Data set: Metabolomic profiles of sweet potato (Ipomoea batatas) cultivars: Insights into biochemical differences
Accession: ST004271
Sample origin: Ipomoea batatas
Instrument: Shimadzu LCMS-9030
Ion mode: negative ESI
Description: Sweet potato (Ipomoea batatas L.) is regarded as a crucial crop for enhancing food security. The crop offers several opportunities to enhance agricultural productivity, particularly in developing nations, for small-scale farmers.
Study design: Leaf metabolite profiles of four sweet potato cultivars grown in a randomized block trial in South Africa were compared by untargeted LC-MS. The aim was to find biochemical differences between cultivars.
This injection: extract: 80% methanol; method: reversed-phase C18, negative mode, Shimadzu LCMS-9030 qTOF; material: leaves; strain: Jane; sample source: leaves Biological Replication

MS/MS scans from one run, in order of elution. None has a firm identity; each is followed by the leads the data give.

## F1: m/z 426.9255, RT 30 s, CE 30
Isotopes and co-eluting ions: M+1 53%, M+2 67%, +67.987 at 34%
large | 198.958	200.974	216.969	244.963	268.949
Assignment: Likely inorganic or metal-containing ion.

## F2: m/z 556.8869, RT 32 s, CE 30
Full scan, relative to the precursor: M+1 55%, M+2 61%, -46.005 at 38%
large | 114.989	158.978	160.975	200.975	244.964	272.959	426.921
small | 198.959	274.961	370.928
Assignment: Likely inorganic or metal-containing ion.

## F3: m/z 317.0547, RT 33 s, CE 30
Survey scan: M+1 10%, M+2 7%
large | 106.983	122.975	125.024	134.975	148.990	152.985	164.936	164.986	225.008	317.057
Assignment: Tentative formulas, best first: C11H14N2O7P- 0.67. If right, neutral C11H15N2O7P, [M-H]-. If C11H14N2O7P-: assigned ions: 225.008 C8H6N2O4P-, 125.024 C6H5O3-. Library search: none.

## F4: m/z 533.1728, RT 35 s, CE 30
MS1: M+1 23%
large | 191.056 [C7H11O6-]
small | 191.142
Assignment: Ion formula probably C19H33O17-. This scan alone may not settle the call.

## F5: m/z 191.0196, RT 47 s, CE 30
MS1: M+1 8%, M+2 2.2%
large | 109.029	111.008 [C5H3O3-]	127.040
small | 108.021	111.044	137.024	171.029
Assignment: Likely Citric acid, O=C(O)CC(O)(CC(=O)O)C(=O)O (C6H8O7, [M-H]-).
Possible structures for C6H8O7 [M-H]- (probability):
- Citric acid, O=C(O)CC(O)(CC(=O)O)C(=O)O 0.84
- not listed 0.16

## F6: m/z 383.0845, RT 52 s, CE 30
large | 191.056 [C7H11O6-]
Assignment: Ion formula probably C13H19O13-. The spectrum may be mixed.

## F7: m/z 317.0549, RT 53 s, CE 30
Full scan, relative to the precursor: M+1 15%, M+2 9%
large | 106.980 [C2H3O3S-]	122.975 [C2H3O4S-]	148.989	164.986 [C4H5O5S-]	206.997 [C6H7O6S-]	225.009	317.054 [C9H17O10S- precursor]
Assignment: Ion C9H17O10S-, likely [M-H]- of C9H18O10S; structure open. This scan alone may not settle the call.
Possible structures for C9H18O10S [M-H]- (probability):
- O=S(=O)(O)CC1OC(OCC(O)CO)C(O)C(O)C1O 0.27
- O=S(=O)(O)CC1OC(OC(CO)CO)C(O)C(O)C1O 0.09
- O=S(=O)(O)CC1OC(C(O)C(O)CO)C(O)C(O)C1O 0.04
- not listed 0.60

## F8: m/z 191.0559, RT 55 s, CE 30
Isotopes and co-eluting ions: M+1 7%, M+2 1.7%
large | 109.029 [C6H5O2-]	111.008 [C5H3O3-]	111.044 [C6H7O2-]	127.039 [C6H7O3-]	191.055 [C7H11O6- precursor]
small | 108.020
Assignment: [M-H]- of C7H12O6; best candidate, uncertain: Quinic acid, O=C(O)C1(O)CC(O)C(O)C(O)C1. This scan alone may not settle the call.
Possible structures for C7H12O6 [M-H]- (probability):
- Quinic acid, O=C(O)C1(O)CC(O)C(O)C(O)C1 0.59
- 2,3,4,5-tetrahydroxycyclohexane-1-carboxylic acid, O=C(O)C1CC(O)C(O)C(O)C1O 0.05
- bicyclo[4.1.0]heptane-1,2,3,4,5,7-hexol, OC1C(O)C(O)C2(O)C(O)C2C1O 0.03
- 1,2,3,4-tetrahydroxycyclohexane-1-carboxylic acid, O=C(O)C1(O)CCC(O)C(O)C1O 0.03
- not listed 0.30

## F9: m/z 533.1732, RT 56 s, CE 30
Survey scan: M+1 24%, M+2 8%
large | 191.056 [C7H11O6-]
small | 191.134
Assignment: Ion formula probably C19H33O17-. This scan alone may not settle the call.

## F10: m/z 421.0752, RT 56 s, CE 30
large | 111.008 [C5H3O3-]	191.056 [C7H11O6-]
small | 180.183	191.020 [C6H7O7-]
Assignment: Ion formula probably C17H18NaO11-. This ion alone may not settle the call.

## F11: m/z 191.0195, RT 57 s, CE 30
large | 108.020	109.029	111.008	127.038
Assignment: Ion formula probably C6H7O7-. The spectrum may be mixed.

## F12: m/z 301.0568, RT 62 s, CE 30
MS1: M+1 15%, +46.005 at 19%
large | 125.024 [C6H5O3-]	139.040 [C7H7O3-]	149.994	168.006 [C7H4O5-•]
Assignment: Ion formula probably C12H13O9-. This scan alone may not settle the call.

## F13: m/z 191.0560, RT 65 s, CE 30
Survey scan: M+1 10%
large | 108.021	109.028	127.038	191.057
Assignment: Ion formula probably C7H11O6-. This scan alone may not settle the call.

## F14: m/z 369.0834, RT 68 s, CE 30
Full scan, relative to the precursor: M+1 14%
large | 131.035 [C5H7O4-]	135.044 [C8H7O2-]	179.035 [C9H7O4-]	207.051 [C7H11O7-]
Assignment: Ion C16H17O10-, likely [M-H]- of C16H18O10; structure open.
Possible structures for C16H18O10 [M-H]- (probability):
- O=C(C=Cc1ccc(O)c(O)c1)OC1CC(O)(C(=O)O)C(O)C(O)C1O 0.21
- O=C(C=Cc1ccc(O)c(O)c1)OC1C(O)C(O)CC(O)(C(=O)O)C1O (in silico) 0.09
- not listed 0.70

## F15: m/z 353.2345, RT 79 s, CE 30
large | 135.045 [C8H7O2-]	179.035 [C9H7O4-]	191.056
small | 127.039	134.037	161.024 [C9H5O3-]	173.045
Assignment: Composition C20H33O5-; not identified further. The spectrum may be mixed.
Possible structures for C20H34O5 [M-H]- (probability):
- CC1CCC2(CO)C(C(=O)O)=CCCC2C1(C)CCC(CO)CCO 0.16
- not listed 0.84

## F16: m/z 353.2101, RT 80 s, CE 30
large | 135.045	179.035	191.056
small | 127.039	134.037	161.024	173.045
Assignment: Tentative formulas, best first: C16H34O6P- 0.89. If right, neutral C16H35O6P, [M-H]-. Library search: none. The spectrum may be mixed.
